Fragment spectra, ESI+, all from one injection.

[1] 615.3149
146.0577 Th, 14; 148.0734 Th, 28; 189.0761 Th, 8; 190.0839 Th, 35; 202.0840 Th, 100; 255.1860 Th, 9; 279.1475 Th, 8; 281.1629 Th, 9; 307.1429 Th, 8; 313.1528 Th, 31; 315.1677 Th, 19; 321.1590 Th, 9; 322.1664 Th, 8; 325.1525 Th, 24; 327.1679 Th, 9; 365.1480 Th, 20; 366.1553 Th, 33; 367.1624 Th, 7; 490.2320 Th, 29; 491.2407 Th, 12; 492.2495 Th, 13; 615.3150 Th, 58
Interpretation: Tentatively Urobilinogen, CCC1=C(C)C(Cc2[nH]c(Cc3[nH]c(CC4NC(=O)C(C)=C4CC)c(C)c3CCC(=O)O)c(CCC(=O)O)c2C)NC1=O (C33H44N4O6, [M+Na]+). (p = 0.63). RT 3.4 min.
Structure candidates for C33H44N4O6 [M+Na]+, most likely first: Urobilinogen, CCC1=C(C)C(Cc2[nH]c(Cc3[nH]c(CC4NC(=O)C(C)=C4CC)c(C)c3CCC(=O)O)c(CCC(=O)O)c2C)NC1=O (63%); CCC1=C(C)C(Cc2[nH]c(Cc3[nH]c(CC4NC(=O)C(CC)=C4C)c(C)c3CCC(=O)O)c(CCC(=O)O)c2C)NC1=O (4%); other (33%)
Peaks: 146.0577 C7H9NNaO+; 148.0734 C7H11NNaO+; 189.0761 C8H13O5+; 190.0839 C9H13NNaO2+; 202.0840 C10H13NNaO2+; 255.1860 C17H23N2+; 279.1475 C16H20N2NaO+; 281.1629 C16H22N2NaO+; 307.1429 C17H20N2NaO2+; 313.1528 C16H22N2NaO3+; 321.1590 C18H22N2NaO2+; 322.1664 C17H24NO5+; 365.1480 C19H22N2NaO4+; 490.2320 C26H33N3NaO5+; 491.2407 C28H36NaO6+; 615.3150 precursor

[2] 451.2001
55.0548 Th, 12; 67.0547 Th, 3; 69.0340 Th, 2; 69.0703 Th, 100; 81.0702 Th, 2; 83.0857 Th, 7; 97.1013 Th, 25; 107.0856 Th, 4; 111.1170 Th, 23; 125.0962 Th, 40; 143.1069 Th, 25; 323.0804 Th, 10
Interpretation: Tentative composition C20H35O9S+. Another ion of the same compound would help confirm this. (p = 0.66). RT 3.5 min.
Peaks: 55.0548 C4H7+; 69.0703 C5H9+; 83.0857 C6H11+; 97.1013 C7H13+; 111.1170 C8H15+; 125.0962 C8H13O+; 143.1069 C8H15O2+; 323.0804 C12H19O8S+

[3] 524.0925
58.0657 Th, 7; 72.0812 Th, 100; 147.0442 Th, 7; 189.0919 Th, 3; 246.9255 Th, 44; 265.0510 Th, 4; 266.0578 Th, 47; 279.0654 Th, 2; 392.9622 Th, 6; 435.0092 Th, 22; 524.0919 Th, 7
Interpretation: Candidate ion formulas, none certain: C20H24NNaO12P+ (95% of fragment height). By mass alone: 72.0812 C4H10N+, 58.0657 C3H8N+. RT 3.4 min.

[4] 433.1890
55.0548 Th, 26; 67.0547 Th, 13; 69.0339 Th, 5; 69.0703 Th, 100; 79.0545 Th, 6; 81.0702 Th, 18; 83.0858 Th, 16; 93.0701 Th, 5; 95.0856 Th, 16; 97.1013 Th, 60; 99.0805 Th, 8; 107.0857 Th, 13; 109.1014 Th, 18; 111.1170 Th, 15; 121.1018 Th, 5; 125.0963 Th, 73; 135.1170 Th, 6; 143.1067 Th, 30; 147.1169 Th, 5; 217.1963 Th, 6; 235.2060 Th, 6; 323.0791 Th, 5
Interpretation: Candidate ion formulas, none certain: C22H30N2O5P+ (100% of fragment height). The first would be C22H29N2O5P as [M+H]+. If C22H30N2O5P+: fragments: 323.0791 C14H16N2O5P+, 235.2060 C16H27O+, 217.1963 C16H25+, 147.1169 C11H15+, 143.1067 C8H15O2+, 135.1170 C10H15+, 125.0963 C8H13O+, 121.1018 C9H13+, 111.1170 C8H15+, 109.1014 C8H13+, 107.0857 C8H11+, 99.0805 C6H11O+, 97.1013 C7H13+, 95.0856 C7H11+, 93.0701 C7H9+, 83.0858 C6H11+, 81.0702 C6H9+, 79.0545 C6H7+, 69.0703 C5H9+, 69.0339 C4H5O+, 67.0547 C5H7+, 55.0548 C4H7+. RT 3.5 min.

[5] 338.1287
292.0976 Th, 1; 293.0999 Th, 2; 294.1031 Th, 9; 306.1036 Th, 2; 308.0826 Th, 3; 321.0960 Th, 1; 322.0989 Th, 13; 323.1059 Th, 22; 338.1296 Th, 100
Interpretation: Candidate ion formulas, none certain: C22H16N3O+ (82% of fragment height). The first would be C22H15N3O as [M+H]+. If C22H16N3O+: fragment formulas: 322.0989 C21H12N3O+, 306.1036 C21H12N3+, 294.1031 C20H12N3+. RT 3.4 min.

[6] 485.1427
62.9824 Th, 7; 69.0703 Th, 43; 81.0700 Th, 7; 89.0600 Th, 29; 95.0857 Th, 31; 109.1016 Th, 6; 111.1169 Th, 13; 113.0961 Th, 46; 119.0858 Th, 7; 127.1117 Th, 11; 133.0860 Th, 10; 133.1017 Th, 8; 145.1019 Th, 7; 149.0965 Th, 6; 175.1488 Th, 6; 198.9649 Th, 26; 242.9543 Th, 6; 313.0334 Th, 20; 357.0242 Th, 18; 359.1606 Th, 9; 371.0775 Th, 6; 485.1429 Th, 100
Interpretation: Tentative composition C23H26NaO10+. (p = 0.54). RT 3.2 min.
Peaks: 69.0703 C5H9+; 81.0700 C6H9+; 89.0600 C4H9O2+; 95.0857 C7H11+; 109.1016 C8H13+; 111.1169 C8H15+; 113.0961 C7H13O+; 119.0858 C9H11+; 127.1117 C8H15O+; 133.0860 C6H13O3+; 133.1017 C10H13+; 145.1019 C11H13+; 149.0965 C10H13O+; 175.1488 C13H19+; 313.0334 C14H10NaO7+; 371.0775 C19H15O8+; 485.1429 precursor

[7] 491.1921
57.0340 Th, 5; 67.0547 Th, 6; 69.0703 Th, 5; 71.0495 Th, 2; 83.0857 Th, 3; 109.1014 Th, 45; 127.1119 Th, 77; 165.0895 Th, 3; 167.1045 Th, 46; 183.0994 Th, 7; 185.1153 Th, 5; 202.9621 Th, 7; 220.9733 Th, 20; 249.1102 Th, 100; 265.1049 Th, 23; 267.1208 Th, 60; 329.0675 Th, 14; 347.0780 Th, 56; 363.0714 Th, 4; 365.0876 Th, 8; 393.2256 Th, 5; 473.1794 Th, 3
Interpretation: By mass alone: 127.1119 C8H15O+, 109.1014 C8H13+, 67.0547 C5H7+, 57.0340 C3H5O+. RT 3.2 min.

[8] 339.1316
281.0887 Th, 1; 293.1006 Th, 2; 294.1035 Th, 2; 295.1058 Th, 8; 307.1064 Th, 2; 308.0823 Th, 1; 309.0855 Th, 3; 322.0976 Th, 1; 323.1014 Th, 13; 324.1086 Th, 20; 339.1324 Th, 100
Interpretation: Tentative composition C17H20N2NaO4+. Another ion of the same compound would help confirm this. (p = 0.83). RT 3.4 min.
Peaks: 295.1058 C15H16N2NaO3+ (loss of C2H4O); 307.1064 C16H16N2NaO3+ (loss of CH4O); 309.0855 C15H14N2NaO4+ (loss of C2H6); 323.1014 C16H16N2NaO4+ (loss of CH4); 324.1086 C16H17N2NaO4+•; 339.1324 precursor

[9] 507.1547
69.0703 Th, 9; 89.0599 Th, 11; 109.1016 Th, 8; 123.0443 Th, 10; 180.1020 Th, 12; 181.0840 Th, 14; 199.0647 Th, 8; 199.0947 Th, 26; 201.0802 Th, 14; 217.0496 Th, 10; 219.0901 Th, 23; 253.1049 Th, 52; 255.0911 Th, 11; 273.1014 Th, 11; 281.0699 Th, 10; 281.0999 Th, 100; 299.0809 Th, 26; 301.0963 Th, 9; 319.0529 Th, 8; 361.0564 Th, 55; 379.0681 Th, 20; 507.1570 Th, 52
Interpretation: By mass alone: 123.0443 C7H7O2+, 109.1016 C8H13+, 89.0599 C4H9O2+, 69.0703 C5H9+. RT 3.3 min.

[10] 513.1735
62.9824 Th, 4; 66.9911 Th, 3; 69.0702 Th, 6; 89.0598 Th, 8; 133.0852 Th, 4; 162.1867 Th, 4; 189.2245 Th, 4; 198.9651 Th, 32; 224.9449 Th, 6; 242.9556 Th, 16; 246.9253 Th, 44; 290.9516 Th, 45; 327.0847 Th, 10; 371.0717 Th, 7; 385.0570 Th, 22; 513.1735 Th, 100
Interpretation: By mass alone: 89.0598 C4H9O2+, 69.0702 C5H9+. Commonly read as 89.0598 (polyethylene glycol unit), though other structures fit. RT 3.5 min.

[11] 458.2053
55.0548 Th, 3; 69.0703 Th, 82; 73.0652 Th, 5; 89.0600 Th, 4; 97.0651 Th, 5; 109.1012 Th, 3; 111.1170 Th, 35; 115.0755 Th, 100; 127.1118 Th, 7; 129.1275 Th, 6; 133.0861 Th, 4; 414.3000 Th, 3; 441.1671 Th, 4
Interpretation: Candidate ion formulas, none certain: C25H29N3NaO4+ (92% of fragment height). By mass alone: 129.1275 C8H17O+, 127.1118 C8H15O+, 115.0755 C6H11O2+, 111.1170 C8H15+, 97.0651 C6H9O+, 73.0652 C4H9O+, 69.0703 C5H9+. RT 3.2 min.

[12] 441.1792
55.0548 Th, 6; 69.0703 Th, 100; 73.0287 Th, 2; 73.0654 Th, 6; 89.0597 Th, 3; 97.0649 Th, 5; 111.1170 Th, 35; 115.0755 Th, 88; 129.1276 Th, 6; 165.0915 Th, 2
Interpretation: Candidate ion formulas, none certain: C18H33O10S+ (82% of fragment height). By mass alone: 129.1276 C8H17O+, 115.0755 C6H11O2+, 111.1170 C8H15+, 97.0649 C6H9O+, 73.0654 C4H9O+, 69.0703 C5H9+, 55.0548 C4H7+. RT 3.2 min.

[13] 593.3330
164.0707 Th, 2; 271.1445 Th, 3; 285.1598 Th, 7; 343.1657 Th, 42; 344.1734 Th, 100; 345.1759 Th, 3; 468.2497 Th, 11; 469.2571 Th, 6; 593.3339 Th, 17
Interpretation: C33H45N4O6+; most likely C33H44N4O6 as [M+H]+. No structure assigned. Likely class: Tetrapyrroles and derivatives. (p = 0.74). RT 3.4 min.
Structure candidates for C33H44N4O6 [M+H]+, most likely first: CCC1=C(C)C(Cc2[nH]c(C=C3N=C(CC4NC(=O)C(C)C4CC)C(C)=C3CCC(=O)O)c(CCC(=O)O)c2C)NC1=O (in silico) (16%); other (84%)
Peaks: 285.1598 C17H21N2O2+; 343.1657 C19H23N2O4+; 344.1734 C19H24N2O4+•; 468.2497 C26H34N3O5+; 593.3339 precursor

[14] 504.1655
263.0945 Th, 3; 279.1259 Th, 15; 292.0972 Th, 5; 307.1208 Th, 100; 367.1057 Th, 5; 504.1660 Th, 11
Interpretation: Candidate ion formulas, none certain: C28H26NO8+ (100% of fragment height). The first would be C28H25NO8 as [M+H]+. RT 3.3 min.

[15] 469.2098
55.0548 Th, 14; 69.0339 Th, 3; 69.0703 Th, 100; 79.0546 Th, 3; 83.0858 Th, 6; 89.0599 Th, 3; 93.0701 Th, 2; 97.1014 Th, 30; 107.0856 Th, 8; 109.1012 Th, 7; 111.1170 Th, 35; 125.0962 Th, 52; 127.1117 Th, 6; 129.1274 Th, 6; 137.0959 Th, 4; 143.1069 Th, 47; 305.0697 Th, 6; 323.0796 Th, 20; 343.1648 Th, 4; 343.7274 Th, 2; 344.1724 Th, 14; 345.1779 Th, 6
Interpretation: Tentative composition C20H37O10S+. Another ion of the same compound would help confirm this. (p = 0.63). RT 3.5 min.
Peaks: 55.0548 C4H7+; 69.0703 C5H9+; 83.0858 C6H11+; 97.1014 C7H13+; 107.0856 C8H11+; 109.1012 C8H13+; 111.1170 C8H15+; 125.0962 C8H13O+; 127.1117 C8H15O+; 129.1274 C8H17O+; 143.1069 C8H15O2+; 323.0796 C12H19O8S+

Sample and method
Organism: Homo sapiens
Acquired on: Q Exactive
Material: feces swab
Extract: ethanol-water (9:1)
Method: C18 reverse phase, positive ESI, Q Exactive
Treatment: bacteriophage therapy with antibiotics
Clinical group: Staphylococcus aureus device infection
Time: day 5
Title: Bacteriophage
